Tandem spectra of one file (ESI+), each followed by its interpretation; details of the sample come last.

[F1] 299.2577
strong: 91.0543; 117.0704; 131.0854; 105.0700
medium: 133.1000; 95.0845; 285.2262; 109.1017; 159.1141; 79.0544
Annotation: Ion formula probably C18H35O3+. A better scan would help confirm this. Confidence 0.79. Eluted at 7.4 min.
Fragment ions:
  79.0544 C6H7+
  91.0543 C7H7+
  95.0845 C7H11+
  105.0700 C8H9+ loss of C10H26O3
  109.1017 C8H13+ loss of C10H22O3
  117.0704 C9H9+ loss of C9H26O3
  131.0854 C10H11+ loss of C8H24O3
  133.1000 C10H13+ loss of C8H22O3

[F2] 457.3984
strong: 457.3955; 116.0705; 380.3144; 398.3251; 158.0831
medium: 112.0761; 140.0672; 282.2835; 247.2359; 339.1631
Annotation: Precursor loses C3H9N to 398.3251. By mass alone: 116.0705 C5H10NO2+. Formula candidates: C26H53N2O4+ (score 0.18, explains 52%). Eluted at 6.5 min.

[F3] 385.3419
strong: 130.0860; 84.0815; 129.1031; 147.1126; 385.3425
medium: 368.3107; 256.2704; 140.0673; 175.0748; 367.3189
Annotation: Tentatively Lys-C16:0, CCCCCCCCCCCCCCCC(=O)NC(CCCCN)C(=O)O or a related isomer (C22H44N2O3, [M+H]+). Class: Carboxylic acids and derivatives. Confidence 0.58. Eluted at 6.3 min.
Fragment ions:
  84.0815 C5H10N+
  129.1031 C6H13N2O+
  130.0860 C6H12NO2+
  147.1126 C6H15N2O2+
  385.3425 C22H45N2O3+ (precursor)
Chance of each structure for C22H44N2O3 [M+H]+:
  2-amino-6-(hexadecanoylamino)hexanoic acid, CCCCCCCCCCCCCCCC(=O)NCCCCC(N)C(=O)O (0.15)
  Lys-C16:0, CCCCCCCCCCCCCCCC(=O)NC(CCCCN)C(=O)O (0.12)
  other (0.73)

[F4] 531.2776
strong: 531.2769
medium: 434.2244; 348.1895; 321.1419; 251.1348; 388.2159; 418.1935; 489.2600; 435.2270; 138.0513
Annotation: Ion C25H40N4NaO7+, likely [M+Na]+ of C25H40N4O7; structure open. A better scan would help confirm this. Confidence 0.90. Eluted at 4.6 min.
Fragment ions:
  388.2159 C22H30NO5+ loss of C3H10N3NaO2
  489.2600 C24H38N2NaO7+ loss of CH2N2
  531.2769 C25H40N4NaO7+ (precursor)

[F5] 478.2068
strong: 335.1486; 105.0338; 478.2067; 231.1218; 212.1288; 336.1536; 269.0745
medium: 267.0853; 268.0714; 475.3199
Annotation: No confident match or formula. Eluted at 5.1 min.

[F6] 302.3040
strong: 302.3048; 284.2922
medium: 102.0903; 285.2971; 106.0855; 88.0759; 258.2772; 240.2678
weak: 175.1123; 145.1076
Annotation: Ion formula probably C18H40NO2+. Confidence 0.87. Eluted at 6.0 min.
Fragment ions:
  88.0759 C4H10NO+
  102.0903 C5H12NO+
  106.0855 C4H12NO2+ loss of C14H28
  240.2678 C16H34N+ loss of C2H6O2
  258.2772 C16H36NO+ loss of C2H4O
  284.2922 C18H38NO+ loss of H2O
  302.3048 C18H40NO2+ (precursor)

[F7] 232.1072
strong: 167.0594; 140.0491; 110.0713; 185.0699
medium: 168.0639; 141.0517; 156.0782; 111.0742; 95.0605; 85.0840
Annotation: Formula candidates: C12H14N3O2+ (score 0.68, explains 74%). The first would be C12H13N3O2 as [M+H]+. Assuming C12H14N3O2+: fragments: 185.0699 C11H9N2O+, 167.0594 C11H7N2+, 156.0782 C6H10N3O2+, 140.0491 C10H6N+, 110.0713 C5H8N3+, 95.0605 C5H7N2+. Eluted at 4.7 min.

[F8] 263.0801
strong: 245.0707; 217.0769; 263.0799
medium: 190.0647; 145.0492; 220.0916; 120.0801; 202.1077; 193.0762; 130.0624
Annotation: Ion C16H11N2O2+, likely [M+H]+ of C16H10N2O2; structure open. A better scan would help confirm this. Confidence 0.85. Eluted at 4.4 min.
Fragment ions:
  190.0647 C14H8N+ loss of C2H3NO2
  193.0762 C13H9N2+ loss of C3H2O2
  217.0769 C15H9N2+ loss of CH2O2
  245.0707 C16H9N2O+ loss of H2O
  263.0799 C16H11N2O2+ (precursor)
Chance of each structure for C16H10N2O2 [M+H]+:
  5,12-dihydroquinolino[4,3-b]quinoline-6,7-dione, O=c1[nH]c2ccccc2c2[nH]c3ccccc3c(=O)c12 (0.08)
  5,8-dihydroquinolino[3,4-c]quinoline-6,7-dione, O=c1[nH]c2ccccc2c2c1c(=O)[nH]c1ccccc12 (0.07)
  6H-indolo[2,3-b]quinoline-4-carboxylic acid, O=C(O)c1cccc2cc3c(nc12)[nH]c1ccccc13 (0.04)
  other (0.81)

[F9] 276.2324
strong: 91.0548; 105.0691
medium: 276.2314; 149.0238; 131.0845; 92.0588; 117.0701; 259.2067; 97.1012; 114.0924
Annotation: Ion formula probably C18H30NO+. Confidence 0.55. Eluted at 7.0 min.
Fragment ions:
  91.0548 C7H7+ loss of C11H23NO
  97.1012 C7H13+ loss of C11H17NO
  105.0691 C8H9+ loss of C10H21NO
  114.0924 C6H12NO+ loss of C12H18
  117.0701 C9H9+ loss of C9H21NO
  131.0845 C10H11+ loss of C8H19NO
  259.2067 C18H27O+ loss of NH3
  276.2314 C18H30NO+ (precursor)

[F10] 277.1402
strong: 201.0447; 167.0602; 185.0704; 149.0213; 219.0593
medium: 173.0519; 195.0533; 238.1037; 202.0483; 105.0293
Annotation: Ion formula probably C14H22NaO4+. Another ion of the same compound would help confirm this. Some main peaks are unassigned, so the spectrum may be mixed. Eluted at 5.2 min.

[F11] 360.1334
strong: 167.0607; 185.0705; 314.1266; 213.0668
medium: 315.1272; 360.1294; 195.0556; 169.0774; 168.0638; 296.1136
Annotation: [M+H]+ of C21H17N3O3, probably O=C(NC(Cc1ccccc1)C(=O)O)c1nccc2c1[nH]c1ccccc12. Class: Carboxylic acids and derivatives. Confidence 0.72. Eluted at 6.0 min.
Fragment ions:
  167.0607 C11H7N2+ (*c1nccc2c1[nH]c1ccccc12)
  169.0774 C11H9N2+ (*c1nccc2c1[nH]c1ccccc12)
  185.0705 C11H9N2O+ loss of C10H9NO2
  195.0556 C12H7N2O+ (*C(=O)c1nccc2c1[nH]c1ccccc12)
  213.0668 C12H9N2O2+ loss of C9H9NO
  314.1266 C20H16N3O+ loss of CH2O2
Chance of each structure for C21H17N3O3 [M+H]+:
  O=C(NC(Cc1ccccc1)C(=O)O)c1nccc2c1[nH]c1ccccc12 (0.72)
  O=C(NC(Cc1ccccc1)C(=O)O)c1cc2c(cn1)[nH]c1ccccc12 (0.06)
  other (0.22)

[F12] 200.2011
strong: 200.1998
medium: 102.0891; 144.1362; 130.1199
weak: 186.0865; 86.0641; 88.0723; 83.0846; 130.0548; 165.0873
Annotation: Ion formula probably C12H26NO+. Eluted at 6.2 min.

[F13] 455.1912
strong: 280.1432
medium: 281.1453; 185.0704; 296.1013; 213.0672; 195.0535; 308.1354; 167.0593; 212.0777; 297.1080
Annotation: Ion formula probably C23H27N4O6+. Confidence 0.53. Eluted at 5.3 min.
Fragment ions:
  167.0593 C11H7N2+
  185.0704 C11H9N2O+
  213.0672 C12H9N2O2+
  280.1432 C17H18N3O+ loss of C6H9NO5
  296.1013 C16H14N3O3+ loss of C7H13NO3
  297.1080 C13H17N2O6+ loss of C10H10N2

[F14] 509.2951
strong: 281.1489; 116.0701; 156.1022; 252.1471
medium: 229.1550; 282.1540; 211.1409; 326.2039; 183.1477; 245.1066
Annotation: Ion formula probably C25H41N4O7+. Confidence 0.56. Eluted at 4.6 min.
Fragment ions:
  116.0701 C5H10NO2+
  156.1022 C8H14NO2+
  183.1477 C10H19N2O+
  211.1409 C6H19N4O4+
  229.1550 C11H21N2O3+

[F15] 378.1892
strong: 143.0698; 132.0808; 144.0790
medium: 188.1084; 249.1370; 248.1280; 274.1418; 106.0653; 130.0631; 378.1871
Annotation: Ion formula probably C20H28NO6+. Confidence 0.60. Eluted at 5.7 min.
Fragment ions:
  106.0653 C7H8N+
  132.0808 C9H10N+
  143.0698 C7H11O3+
  188.1084 C12H14NO+ loss of C8H14O5
  248.1280 C14H18NO3+ loss of C6H10O3
  378.1871 C20H28NO6+ (precursor)
Chance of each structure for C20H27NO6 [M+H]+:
  C=C(C)C(=O)OCC(O)CN(CC(O)COC(=O)C(=C)C)c1ccccc1 (0.37)
  other (0.63)

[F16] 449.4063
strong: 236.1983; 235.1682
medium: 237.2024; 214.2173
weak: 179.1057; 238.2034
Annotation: Formula candidates: C28H53N2O2+ (score 0.12, explains 63%). Eluted at 6.6 min.

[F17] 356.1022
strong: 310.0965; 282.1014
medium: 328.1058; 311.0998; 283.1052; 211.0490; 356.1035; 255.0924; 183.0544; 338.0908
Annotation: Tentatively Pityriacitrin B, O=C(O)c1cc2c([nH]c3ccccc32)c(C(=O)c2c[nH]c3ccccc23)n1 or a related isomer (C21H13N3O3, [M+H]+). Confidence 0.51. Eluted at 6.0 min.
Fragment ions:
  183.0544 C11H7N2O+ loss of C10H7NO2
  211.0490 C12H7N2O2+ loss of C9H7NO
  255.0924 C18H11N2+ loss of C3H3NO3
  282.1014 C19H12N3+ loss of C2H2O3
  310.0965 C20H12N3O+ loss of CH2O2
  328.1058 C20H14N3O2+ loss of CO
  338.0908 C21H12N3O2+ loss of H2O
  356.1035 C21H14N3O3+ (precursor)
Chance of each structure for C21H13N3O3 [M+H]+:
  Pityriacitrin B, O=C(O)c1cc2c([nH]c3ccccc32)c(C(=O)c2c[nH]c3ccccc23)n1 (0.43)
  O=C(O)c1cc2c([nH]c3ccccc32)c(=O)c(-c2c[nH]c3ccccc23)n1 (0.10)
  other (0.47)

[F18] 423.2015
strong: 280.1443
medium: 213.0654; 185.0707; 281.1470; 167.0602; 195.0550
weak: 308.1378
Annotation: Tentatively CC(C)CC(NC(=O)c1cc2c(cn1)[nH]c1ccccc12)C(=O)N1CCCC1C(=O)O or a related isomer (C23H26N4O4, [M+H]+). Class: Carboxylic acids and derivatives. Confidence 0.67. Eluted at 5.8 min.
Fragment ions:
  167.0602 C11H7N2+
  185.0707 C11H9N2O+
  195.0550 C12H7N2O+
  213.0654 C12H9N2O2+
  280.1443 C17H18N3O+ loss of C6H9NO3
  308.1378 C18H18N3O2+ loss of C5H9NO2
Chance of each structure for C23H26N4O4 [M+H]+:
  CC(C)CC(NC(=O)c1cc2c(cn1)[nH]c1ccccc12)C(=O)N1CCCC1C(=O)O (0.67)
  CCC(C)C(NC(=O)c1cc2c(cn1)[nH]c1ccccc12)C(=O)N1CCCC1C(=O)O (0.06)
  other (0.27)

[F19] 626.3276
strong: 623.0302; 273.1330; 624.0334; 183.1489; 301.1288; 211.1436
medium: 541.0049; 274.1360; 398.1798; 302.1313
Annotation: Ion C31H44N7O7+, likely [M+H]+ of C31H43N7O7; structure open. Eluted at 4.7 min.

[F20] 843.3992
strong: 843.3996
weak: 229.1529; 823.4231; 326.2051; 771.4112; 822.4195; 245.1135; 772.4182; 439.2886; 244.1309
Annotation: Ion C41H56N8NaO10+, likely [M+Na]+ of C41H56N8O10; structure open. Another ion of the same compound would help confirm this. Confidence 0.73. Eluted at 4.5 min.

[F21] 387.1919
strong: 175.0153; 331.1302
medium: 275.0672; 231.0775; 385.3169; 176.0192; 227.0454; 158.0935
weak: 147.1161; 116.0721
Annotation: Ion formula probably C19H32O6P+. Confidence 0.66. Eluted at 5.8 min.
Fragment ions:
  147.1161 C11H15+
  175.0153 C6H8O4P+
  227.0454 C10H12O4P+ loss of C9H20O2
  231.0775 C10H16O4P+ loss of C9H16O2
  275.0672 C11H16O6P+ loss of C8H16
  331.1302 C15H24O6P+ loss of C4H8
Chance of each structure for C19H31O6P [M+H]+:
  CC(C)(C)c1ccc(OP2(=O)OCC(CO)(CO)CO2)c(C(C)(C)C)c1 (in silico) (0.18)
  other (0.82)

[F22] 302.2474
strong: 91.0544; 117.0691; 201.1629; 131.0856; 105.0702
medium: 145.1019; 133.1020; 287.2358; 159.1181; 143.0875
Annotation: Ion formula probably C20H32NO+. Confidence 0.89. Eluted at 7.4 min.
Fragment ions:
  91.0544 C7H7+
  105.0702 C8H9+ loss of C12H23NO
  117.0691 C9H9+ loss of C11H23NO
  131.0856 C10H11+ loss of C10H21NO
  133.1020 C10H13+ loss of C10H19NO
  143.0875 C11H11+ loss of C9H21NO
  145.1019 C11H13+ loss of C9H19NO
  159.1181 C12H15+ loss of C8H17NO
  201.1629 C15H21+ loss of C5H11NO

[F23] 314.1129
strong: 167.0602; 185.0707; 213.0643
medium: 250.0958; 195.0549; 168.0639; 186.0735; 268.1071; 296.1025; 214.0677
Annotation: [M+H]+ of C16H15N3O4; best candidate, uncertain: CC(O)C(NC(=O)c1cc2c(cn1)[nH]c1ccccc12)C(=O)O. Confidence 0.61. Eluted at 4.6 min.
Fragment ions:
  167.0602 C11H7N2+ loss of C5H9NO4
  185.0707 C11H9N2O+ loss of C5H7NO3
  195.0549 C12H7N2O+ loss of C4H9NO3
  213.0643 C12H9N2O2+ loss of C4H7NO2
  250.0958 C15H12N3O+ loss of CH2O2 + H2O
  268.1071 C15H14N3O2+ loss of CH2O2
  296.1025 C16H14N3O3+ loss of H2O
Chance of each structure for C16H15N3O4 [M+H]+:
  CC(O)C(NC(=O)c1cc2c(cn1)[nH]c1ccccc12)C(=O)O (0.61)
  CC(O)C(NC(=O)c1nccc2c1[nH]c1ccccc12)C(=O)O (in silico) (0.04)
  other (0.35)

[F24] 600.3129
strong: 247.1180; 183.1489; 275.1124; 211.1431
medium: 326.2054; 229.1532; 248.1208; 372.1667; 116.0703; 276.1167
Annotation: Ion formula probably C29H42N7O7+. Confidence 0.62. Eluted at 4.3 min.
Fragment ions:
  116.0703 C5H10NO2+
  183.1489 C10H19N2O+
  211.1431 C11H19N2O2+
  229.1532 C11H21N2O3+

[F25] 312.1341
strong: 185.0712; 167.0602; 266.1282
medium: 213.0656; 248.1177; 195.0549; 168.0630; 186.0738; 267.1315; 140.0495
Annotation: [M+H]+ of C17H17N3O3; best candidate, uncertain: CC(C)C(NC(=O)c1cc2c(cn1)[nH]c1ccccc12)C(=O)O. Confidence 0.58. Eluted at 5.7 min.
Fragment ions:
  140.0495 C10H6N+ loss of C7H12N2O3
  167.0602 C11H7N2+ loss of C6H11NO3
  185.0712 C11H9N2O+ loss of C6H9NO2
  195.0549 C12H7N2O+ loss of C5H11NO2
  213.0656 C12H9N2O2+ loss of C5H9NO
  248.1177 C16H14N3+ loss of CH2O2 + H2O
  266.1282 C16H16N3O+ loss of CH2O2
Chance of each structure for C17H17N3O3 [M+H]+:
  CC(C)C(NC(=O)c1cc2c(cn1)[nH]c1ccccc12)C(=O)O (0.58)
  CC(C)C(NC(=O)c1nccc2c1[nH]c1ccccc12)C(=O)O (in silico) (0.05)
  other (0.37)

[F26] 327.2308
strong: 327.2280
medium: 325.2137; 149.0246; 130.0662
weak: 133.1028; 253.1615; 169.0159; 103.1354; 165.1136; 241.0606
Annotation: Ion formula probably C22H31O2+. A better scan would help confirm this. Eluted at 7.1 min.

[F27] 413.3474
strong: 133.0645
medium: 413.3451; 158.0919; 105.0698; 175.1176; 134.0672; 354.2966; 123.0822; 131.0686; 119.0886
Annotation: Tentatively C16:0 N-Acyl Arginine, CCCCCCCCCCCCCCCC(=O)NC(CCCN=C(N)N)C(=O)O or a related isomer (C22H44N4O3, [M+H]+). A better scan would help confirm this. Confidence 0.68. Eluted at 6.4 min.
Fragment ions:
  105.0698 C8H9+
  123.0822 C8H11O+
  133.0645 C9H9O+
  158.0919 C6H12N3O2+
  175.1176 C6H15N4O2+
  354.2966 C21H40NO3+ loss of CH5N3
  413.3451 C22H45N4O3+ (precursor)
Chance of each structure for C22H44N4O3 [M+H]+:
  C16:0 N-Acyl Arginine, CCCCCCCCCCCCCCCC(=O)NC(CCCN=C(N)N)C(=O)O (0.31)
  other (0.69)

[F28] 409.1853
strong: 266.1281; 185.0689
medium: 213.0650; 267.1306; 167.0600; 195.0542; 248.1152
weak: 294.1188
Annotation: Tentatively CC(C)C(NC(=O)c1cc2c(cn1)[nH]c1ccccc12)C(=O)N1CCCC1C(=O)O or a related isomer (C22H24N4O4, [M+H]+). Confidence 0.62. Eluted at 5.5 min.
Fragment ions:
  167.0600 C11H7N2+
  195.0542 C12H7N2O+
  213.0650 C12H9N2O2+ loss of C10H16N2O2
  266.1281 C16H16N3O+ loss of C6H9NO3
Chance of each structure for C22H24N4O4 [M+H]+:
  CC(C)C(NC(=O)c1cc2c(cn1)[nH]c1ccccc12)C(=O)N1CCCC1C(=O)O (0.62)
  other (0.38)

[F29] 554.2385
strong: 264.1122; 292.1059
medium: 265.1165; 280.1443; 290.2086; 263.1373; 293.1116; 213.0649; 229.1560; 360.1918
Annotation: Ion formula probably C31H32N5O5+. Confidence 0.53. Eluted at 5.1 min.
Fragment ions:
  213.0649 C12H9N2O2+
  229.1560 C11H21N2O3+
  280.1443 C17H18N3O+

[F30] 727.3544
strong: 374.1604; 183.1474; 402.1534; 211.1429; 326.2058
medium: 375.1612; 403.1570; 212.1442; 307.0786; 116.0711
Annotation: By mass alone: 116.0711 C5H10NO2+. Eluted at 5.5 min.

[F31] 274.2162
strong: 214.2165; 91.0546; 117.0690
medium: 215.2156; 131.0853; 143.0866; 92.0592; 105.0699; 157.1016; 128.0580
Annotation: Ion formula probably C18H28NO+. Eluted at 6.7 min.

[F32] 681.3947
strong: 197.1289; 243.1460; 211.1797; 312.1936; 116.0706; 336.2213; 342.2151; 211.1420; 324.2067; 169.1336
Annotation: By mass alone: 116.0706 C5H10NO2+. Formula candidates: C35H57N2O11+ (score 0.11, explains 96%). Eluted at 4.9 min.

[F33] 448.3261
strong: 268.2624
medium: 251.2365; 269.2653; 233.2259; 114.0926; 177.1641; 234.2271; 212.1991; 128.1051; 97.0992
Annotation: Precursor loses C6H12O6 to 268.2624. Eluted at 5.2 min.

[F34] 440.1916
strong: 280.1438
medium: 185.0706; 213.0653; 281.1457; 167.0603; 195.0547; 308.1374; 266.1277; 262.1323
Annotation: Ion C22H26N5O5+, likely [M+H]+ of C22H25N5O5; structure open. Confidence 0.79. Eluted at 5.1 min.
Fragment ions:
  167.0603 C11H7N2+
  185.0706 C11H9N2O+
  195.0547 C12H7N2O+
  213.0653 C12H9N2O2+
Chance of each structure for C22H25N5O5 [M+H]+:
  CC(C)CC(NC(=O)c1cc2c(cn1)[nH]c1ccccc12)C(=O)NC(CC(N)=O)C(=O)O (in silico) (0.18)
  other (0.82)

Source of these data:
Source given for the study: environmental samples
Acquired on: maXis
Preparation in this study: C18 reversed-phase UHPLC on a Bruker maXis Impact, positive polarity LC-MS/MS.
Setting: cave
Material: bacterial isolate
Study: Cave Bacteria Metabolic Profiling
Keywords: Cave Bacteria
